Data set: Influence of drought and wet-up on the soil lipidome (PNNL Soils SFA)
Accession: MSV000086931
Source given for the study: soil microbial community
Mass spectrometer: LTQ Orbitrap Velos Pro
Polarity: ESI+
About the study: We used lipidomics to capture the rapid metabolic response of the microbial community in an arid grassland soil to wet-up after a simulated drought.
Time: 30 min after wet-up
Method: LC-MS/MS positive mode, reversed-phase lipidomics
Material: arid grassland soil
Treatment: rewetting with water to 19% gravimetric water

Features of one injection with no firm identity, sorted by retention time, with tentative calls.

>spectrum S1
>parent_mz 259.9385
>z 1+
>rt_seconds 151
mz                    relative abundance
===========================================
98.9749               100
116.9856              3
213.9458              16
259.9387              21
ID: Reads as inorganic or metal-containing ion.

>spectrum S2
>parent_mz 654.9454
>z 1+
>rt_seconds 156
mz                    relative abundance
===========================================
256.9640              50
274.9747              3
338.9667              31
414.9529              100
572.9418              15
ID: Reads as inorganic or metal-containing ion.

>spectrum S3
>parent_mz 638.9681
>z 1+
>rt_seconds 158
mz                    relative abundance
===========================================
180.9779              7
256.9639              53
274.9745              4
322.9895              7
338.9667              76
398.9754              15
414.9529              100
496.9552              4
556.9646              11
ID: Reads as inorganic or metal-containing ion.

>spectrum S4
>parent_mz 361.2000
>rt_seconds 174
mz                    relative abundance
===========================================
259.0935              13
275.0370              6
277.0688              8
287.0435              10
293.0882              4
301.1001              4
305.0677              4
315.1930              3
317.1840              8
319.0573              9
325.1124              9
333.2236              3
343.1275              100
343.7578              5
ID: Best ion formula, uncertain: C21H29O5+. Some main peaks are unassigned, so the spectrum may be mixed.

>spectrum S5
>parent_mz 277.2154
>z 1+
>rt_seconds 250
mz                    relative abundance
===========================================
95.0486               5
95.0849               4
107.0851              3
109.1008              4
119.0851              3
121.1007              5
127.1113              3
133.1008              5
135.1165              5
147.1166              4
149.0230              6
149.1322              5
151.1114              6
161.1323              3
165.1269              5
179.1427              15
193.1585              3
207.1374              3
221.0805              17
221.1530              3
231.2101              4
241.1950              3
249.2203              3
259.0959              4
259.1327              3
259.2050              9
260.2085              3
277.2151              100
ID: Best ion formula, uncertain: C18H29O2+. This ion alone may not settle the call.
Peaks: m/z 277.2151 C18H29O2+ precursor | m/z 259.2050 C18H27O+ loss of H2O | m/z 249.2203 C17H29O+ loss of CO | m/z 241.1950 C18H25+ loss of 2 H2O | m/z 231.2101 C17H27+ loss of CH2O2 | m/z 221.1530 C14H21O2+ loss of C4H8 | m/z 207.1374 C13H19O2+ loss of C5H10 | m/z 193.1585 C13H21O+ loss of C5H8O | m/z 179.1427 C12H19O+ loss of C6H10O | m/z 165.1269 C11H17O+ | m/z 161.1323 C12H17+ | m/z 151.1114 C10H15O+ | m/z 149.1322 C11H17+ | m/z 147.1166 C11H15+ | m/z 135.1165 C10H15+ | m/z 133.1008 C10H13+ | m/z 127.1113 C8H15O+ | m/z 121.1007 C9H13+ | m/z 119.0851 C9H11+ | m/z 109.1008 C8H13+ | m/z 107.0851 C8H11+ | m/z 95.0849 C7H11+ | m/z 95.0486 C6H7O+

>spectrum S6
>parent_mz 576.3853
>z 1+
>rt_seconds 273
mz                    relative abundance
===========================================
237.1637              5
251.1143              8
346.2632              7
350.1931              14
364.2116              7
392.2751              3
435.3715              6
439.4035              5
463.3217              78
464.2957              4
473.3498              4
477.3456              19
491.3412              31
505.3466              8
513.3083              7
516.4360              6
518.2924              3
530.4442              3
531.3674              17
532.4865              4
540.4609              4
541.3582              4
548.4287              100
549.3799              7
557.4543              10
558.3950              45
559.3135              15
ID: Best ion formula, uncertain: C29H50N7O5+. This scan alone may not settle the call.

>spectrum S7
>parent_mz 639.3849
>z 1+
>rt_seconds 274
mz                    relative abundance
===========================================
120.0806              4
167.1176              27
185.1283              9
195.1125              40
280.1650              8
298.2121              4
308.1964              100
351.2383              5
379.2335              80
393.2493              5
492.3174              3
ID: Best ion formula, uncertain: C34H51N6O6+. Class: Carboxylic acids and derivatives.
Peaks: m/z 393.2493 C20H33N4O4+ | m/z 379.2335 C19H31N4O4+ | m/z 351.2383 C18H31N4O3+ | m/z 308.1964 C16H26N3O3+ | m/z 298.2121 C15H28N3O3+ | m/z 280.1650 C14H22N3O3+ | m/z 195.1125 C10H15N2O2+ | m/z 185.1283 C9H17N2O2+ | m/z 167.1176 C9H15N2O+ | m/z 120.0806 C8H10N+

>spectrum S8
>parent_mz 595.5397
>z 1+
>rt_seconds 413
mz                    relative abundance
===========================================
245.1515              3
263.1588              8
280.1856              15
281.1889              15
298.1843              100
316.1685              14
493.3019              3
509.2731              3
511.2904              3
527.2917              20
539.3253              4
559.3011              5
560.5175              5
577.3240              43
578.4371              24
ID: Composition C36H71N2O4+; not identified further. This scan alone may not settle the call. Some main peaks are unassigned, so the spectrum may be mixed.

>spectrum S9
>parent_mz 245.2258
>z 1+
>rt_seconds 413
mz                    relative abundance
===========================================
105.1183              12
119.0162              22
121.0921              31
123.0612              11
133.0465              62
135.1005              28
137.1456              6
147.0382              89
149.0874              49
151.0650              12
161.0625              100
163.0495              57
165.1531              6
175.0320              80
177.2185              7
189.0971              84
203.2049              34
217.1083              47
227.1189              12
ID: Best ion formula, uncertain: C18H29+. This ion alone may not settle the call. Some main peaks are unassigned, so the spectrum may be mixed.

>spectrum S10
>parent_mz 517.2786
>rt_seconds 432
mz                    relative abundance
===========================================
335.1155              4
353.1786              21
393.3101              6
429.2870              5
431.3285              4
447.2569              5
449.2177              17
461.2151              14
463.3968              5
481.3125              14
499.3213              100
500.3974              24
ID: Precursor loses C4H8 to 461.2151, C5H8 to 449.2177.

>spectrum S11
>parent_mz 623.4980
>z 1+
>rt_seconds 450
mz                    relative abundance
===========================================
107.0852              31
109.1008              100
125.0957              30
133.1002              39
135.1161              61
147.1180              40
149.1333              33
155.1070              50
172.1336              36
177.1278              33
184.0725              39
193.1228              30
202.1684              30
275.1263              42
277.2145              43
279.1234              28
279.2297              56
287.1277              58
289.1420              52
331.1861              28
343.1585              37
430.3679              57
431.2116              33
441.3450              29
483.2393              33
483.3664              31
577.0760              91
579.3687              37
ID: By mass alone: 172.1336 C9H18NO2+, 155.1070 C9H15O2+, 135.1161 C10H15+, 133.1002 C10H13+, 125.0957 C8H13O+, 109.1008 C8H13+, 107.0852 C8H11+.

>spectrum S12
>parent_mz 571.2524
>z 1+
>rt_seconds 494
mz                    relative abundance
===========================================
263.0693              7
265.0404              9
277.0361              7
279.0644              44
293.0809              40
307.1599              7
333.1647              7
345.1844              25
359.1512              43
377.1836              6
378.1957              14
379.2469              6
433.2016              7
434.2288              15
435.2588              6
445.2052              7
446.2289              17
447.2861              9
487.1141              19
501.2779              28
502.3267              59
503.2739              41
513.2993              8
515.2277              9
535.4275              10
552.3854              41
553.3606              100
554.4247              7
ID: Best ion formula, uncertain: C31H39O10+. This scan alone may not settle the call. Some main peaks are unassigned, so the spectrum may be mixed.

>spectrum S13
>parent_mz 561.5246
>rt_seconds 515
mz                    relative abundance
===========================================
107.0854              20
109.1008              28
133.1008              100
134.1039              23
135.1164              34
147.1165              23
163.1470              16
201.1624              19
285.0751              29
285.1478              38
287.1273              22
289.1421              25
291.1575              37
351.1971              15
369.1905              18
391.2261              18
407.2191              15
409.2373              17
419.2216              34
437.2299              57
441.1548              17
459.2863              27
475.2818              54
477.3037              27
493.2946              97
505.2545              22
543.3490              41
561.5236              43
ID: By mass alone: 163.1470 C12H19+, 147.1165 C11H15+, 135.1164 C10H15+, 133.1008 C10H13+, 109.1008 C8H13+, 107.0854 C8H11+.

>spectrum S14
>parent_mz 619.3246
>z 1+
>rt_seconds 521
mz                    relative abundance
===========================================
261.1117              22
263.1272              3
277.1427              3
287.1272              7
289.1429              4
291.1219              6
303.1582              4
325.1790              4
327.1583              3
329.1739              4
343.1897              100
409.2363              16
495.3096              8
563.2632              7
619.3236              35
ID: Candidate ion formulas, none certain: C37H47O8+, score 0.65. Top candidate: [M+H]+ of C37H46O8. Under C37H47O8+: peaks explained: 563.2632 C33H39O8+, 495.3096 C31H43O5+, 409.2363 C26H33O4+, 343.1897 C21H27O4+, 325.1790 C21H25O3+, 303.1582 C18H23O4+, 291.1219 C16H19O5+, 289.1429 C17H21O4+, 287.1272 C17H19O4+, 261.1117 C15H17O4+.

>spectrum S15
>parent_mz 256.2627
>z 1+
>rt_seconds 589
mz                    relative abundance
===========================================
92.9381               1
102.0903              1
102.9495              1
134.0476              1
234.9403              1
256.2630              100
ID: C16H34NO+; most likely C16H33NO as [M+H]+. No structure assigned.

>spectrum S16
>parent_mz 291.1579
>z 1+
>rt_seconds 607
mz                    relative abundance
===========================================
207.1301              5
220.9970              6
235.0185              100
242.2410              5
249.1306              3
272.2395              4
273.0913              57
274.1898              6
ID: Composition C17H23O4+; not identified further. This scan alone may not settle the call. Some main peaks are unassigned, so the spectrum may be mixed.

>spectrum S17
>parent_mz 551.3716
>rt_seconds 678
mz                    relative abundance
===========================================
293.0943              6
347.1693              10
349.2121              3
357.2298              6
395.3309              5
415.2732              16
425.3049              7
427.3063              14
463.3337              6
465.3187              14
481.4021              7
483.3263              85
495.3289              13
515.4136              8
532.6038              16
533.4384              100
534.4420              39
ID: Composition C35H51O5+; not identified further. This scan alone may not settle the call. Some main peaks are unassigned, so the spectrum may be mixed.

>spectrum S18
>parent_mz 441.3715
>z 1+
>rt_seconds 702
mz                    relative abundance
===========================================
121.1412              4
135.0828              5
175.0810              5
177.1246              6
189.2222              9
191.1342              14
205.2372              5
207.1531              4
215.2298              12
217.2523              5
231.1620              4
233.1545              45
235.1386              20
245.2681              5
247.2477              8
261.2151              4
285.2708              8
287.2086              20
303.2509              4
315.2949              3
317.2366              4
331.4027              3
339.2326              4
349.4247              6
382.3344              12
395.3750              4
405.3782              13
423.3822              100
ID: Best ion formula, uncertain: C30H49O2+. This scan alone may not settle the call. Some main peaks are unassigned, so the spectrum may be mixed.

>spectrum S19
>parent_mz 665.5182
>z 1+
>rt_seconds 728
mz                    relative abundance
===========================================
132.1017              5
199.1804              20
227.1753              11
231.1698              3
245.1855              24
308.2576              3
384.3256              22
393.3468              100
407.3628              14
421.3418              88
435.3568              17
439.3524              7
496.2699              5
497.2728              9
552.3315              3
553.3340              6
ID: C37H69N4O6+; most likely C37H68N4O6 as [M+H]+. No structure assigned.
Peaks: m/z 439.3524 C25H47N2O4+ | m/z 435.3568 C26H47N2O3+ | m/z 421.3418 C25H45N2O3+ | m/z 407.3628 C25H47N2O2+ | m/z 393.3468 C24H45N2O2+ | m/z 384.3256 C26H42NO+ | m/z 245.1855 C12H25N2O3+ | m/z 227.1753 C12H23N2O2+ | m/z 199.1804 C11H23N2O+ | m/z 132.1017 C6H14NO2+
